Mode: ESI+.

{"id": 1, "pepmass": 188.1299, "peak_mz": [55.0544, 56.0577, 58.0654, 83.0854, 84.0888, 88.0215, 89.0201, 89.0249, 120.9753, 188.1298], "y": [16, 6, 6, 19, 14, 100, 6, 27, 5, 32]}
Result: [M+H]+ of C9H18N2S; best candidate, uncertain: 3-cyclohexyl-1,1-dimethylthiourea, CN(C)C(=S)NC1CCCCC1. The selected precursor is its M+1 isotope peak. (p = 0.68). Eluted at 333 s.

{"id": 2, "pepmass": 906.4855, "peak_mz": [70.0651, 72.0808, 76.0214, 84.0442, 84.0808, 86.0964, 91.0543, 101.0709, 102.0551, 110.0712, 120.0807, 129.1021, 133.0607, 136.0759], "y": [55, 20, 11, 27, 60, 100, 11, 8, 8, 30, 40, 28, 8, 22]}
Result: Tentative composition C48H68N5O12+. Another ion of the same compound would help confirm this. (p = 0.53). Eluted at 332 s.
Peak assignments: 136.0759 = C8H10NO+; 133.0607 = C4H9N2O3+; 129.1021 = C6H13N2O+; 120.0807 = C8H10N+; 110.0712 = C5H8N3+; 102.0551 = C4H8NO2+; 101.0709 = C4H9N2O+; 91.0543 = C7H7+; 86.0964 = C5H12N+; 84.0808 = C5H10N+; 84.0442 = C4H6NO+; 72.0808 = C4H10N+; 70.0651 = C4H8N+

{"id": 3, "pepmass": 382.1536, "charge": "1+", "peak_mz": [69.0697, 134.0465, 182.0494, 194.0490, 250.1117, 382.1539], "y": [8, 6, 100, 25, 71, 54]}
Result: Likely CSc1nc(NCC=C(C)C)c2ncn(C3OC(CO)C(O)C3O)c2n1 (C16H23N5O4S, [M+H]+). Class: Purine nucleosides. (p = 0.78). Eluted at 330 s.
Peak assignments: 382.1539 = C16H24N5O4S+ (precursor); 250.1117 = C11H16N5S+ (piece *n1cnc2c(NCC=C(C)C)nc(SC)nc21); 194.0490 = C7H8N5S+ (loss of C9H16O4); 182.0494 = C6H8N5S+; 134.0465 = C5H4N5+; 69.0697 = C5H9+ (piece *CC=C(C)C)
Structure candidates for C16H23N5O4S [M+H]+, most likely first: CSc1nc(NCC=C(C)C)c2ncn(C3OC(CO)C(O)C3O)c2n1: 0.78; not listed: 0.22

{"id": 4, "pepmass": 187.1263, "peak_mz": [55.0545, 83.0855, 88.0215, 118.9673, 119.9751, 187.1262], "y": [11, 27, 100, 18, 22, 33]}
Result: Likely 3-cyclohexyl-1,1-dimethylthiourea, CN(C)C(=S)NC1CCCCC1 (C9H18N2S, [M+H]+). Class: Thioureas. (p = 0.74). Eluted at 332 s.
Peak assignments: 187.1262 = C9H19N2S+ (precursor); 88.0215 = C3H6NS+ (loss of C6H13N); 83.0855 = C6H11+ (piece *C1CCCCC1); 55.0545 = C4H7+ (loss of C5H12N2S)
Structure candidates for C9H18N2S [M+H]+, most likely first: 3-cyclohexyl-1,1-dimethylthiourea, CN(C)C(=S)NC1CCCCC1: 0.74; not listed: 0.26

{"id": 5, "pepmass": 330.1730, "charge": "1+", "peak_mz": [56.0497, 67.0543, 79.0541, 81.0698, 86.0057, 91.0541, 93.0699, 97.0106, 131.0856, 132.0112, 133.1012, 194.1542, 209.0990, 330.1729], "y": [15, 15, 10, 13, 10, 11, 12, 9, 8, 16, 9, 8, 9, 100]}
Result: C16H28NO4S+; most likely C16H27NO4S as [M+H]+. No structure assigned. Class: Carboxylic acids and derivatives. (p = 0.81). Eluted at 339 s.
Peak assignments: 330.1729 = C16H28NO4S+ (precursor); 209.0990 = C12H17OS+ (loss of C4H11NO3); 194.1542 = C12H20NO+ (loss of C4H8O3S); 133.1012 = C10H13+ (loss of C6H15NO4S); 132.0112 = C4H6NO2S+ (loss of C12H22O2); 131.0856 = C10H11+ (loss of C6H17NO4S); 97.0106 = C5H5S+; 93.0699 = C7H9+; 91.0541 = C7H7+; 86.0057 = C3H4NS+; 81.0698 = C6H9+; 79.0541 = C6H7+; 67.0543 = C5H7+; 56.0497 = C3H6N+

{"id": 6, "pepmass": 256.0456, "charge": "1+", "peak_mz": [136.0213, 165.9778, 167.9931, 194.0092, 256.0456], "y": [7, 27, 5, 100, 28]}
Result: Likely 2-[2-(1,3-benzothiazol-2-ylsulfanyl)ethoxy]ethanol, OCCOCCSc1nc2ccccc2s1 (C11H13NO2S2, [M+H]+). Class: Benzothiazoles. (p = 0.79). Eluted at 335 s.
Peak assignments: 256.0456 = C11H14NO2S2+ (precursor); 194.0092 = C9H8NS2+ (piece *CCSc1nc2ccccc2s1); 167.9931 = C7H6NS2+ (piece *Sc1nc2ccccc2s1); 165.9778 = C7H4NS2+ (piece *Sc1nc2ccccc2s1); 136.0213 = C7H6NS+ (piece *c1nc2ccccc2s1)
Structure candidates for C11H13NO2S2 [M+H]+, most likely first: 2-[2-(1,3-benzothiazol-2-ylsulfanyl)ethoxy]ethanol, OCCOCCSc1nc2ccccc2s1: 0.79; not listed: 0.21

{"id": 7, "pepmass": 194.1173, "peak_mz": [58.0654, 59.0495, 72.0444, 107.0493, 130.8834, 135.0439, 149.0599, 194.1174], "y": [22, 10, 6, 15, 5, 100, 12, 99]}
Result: [M]+ of C11H16NO2; best candidate, uncertain: (4-carboxyphenyl)methyl-trimethylazanium, C[N+](C)(C)Cc1ccc(C(=O)O)cc1. (p = 0.56). Eluted at 329 s.
Peak assignments: 194.1174 = C11H16NO2+ (precursor); 149.0599 = C9H9O2+ (loss of C2H7N); 135.0439 = C8H7O2+ (loss of C3H9N); 107.0493 = C7H7O+ (loss of C4H9NO); 72.0444 = C3H6NO+ (loss of C8H10O); 59.0495 = C3H7O+ (loss of C8H9NO); 58.0654 = C3H8N+ (loss of C8H8O2)
Structure candidates for C11H16NO2 [M]+, most likely first: (4-carboxyphenyl)methyl-trimethylazanium, C[N+](C)(C)Cc1ccc(C(=O)O)cc1: 0.56; (3-carboxyphenyl)methyl-trimethylazanium, C[N+](C)(C)Cc1cccc(C(=O)O)c1: 0.06; not listed: 0.38

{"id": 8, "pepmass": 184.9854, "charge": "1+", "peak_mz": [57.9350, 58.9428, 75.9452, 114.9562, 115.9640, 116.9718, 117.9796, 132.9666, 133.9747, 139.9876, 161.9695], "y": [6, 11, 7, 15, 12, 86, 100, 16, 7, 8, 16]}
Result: Reads as inorganic or metal-containing ion. (p = 0.80). Eluted at 331 s.

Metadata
Organism or sample type: Mus musculus
MS platform: Q Exactive
Study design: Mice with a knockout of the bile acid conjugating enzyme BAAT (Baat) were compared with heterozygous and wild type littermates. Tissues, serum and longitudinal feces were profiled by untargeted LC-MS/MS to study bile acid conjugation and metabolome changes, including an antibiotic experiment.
This injection: extract: 70% methanol; genotype: wild type; material: ileum
Title: BAAT knockout mouse metabolome
Accession: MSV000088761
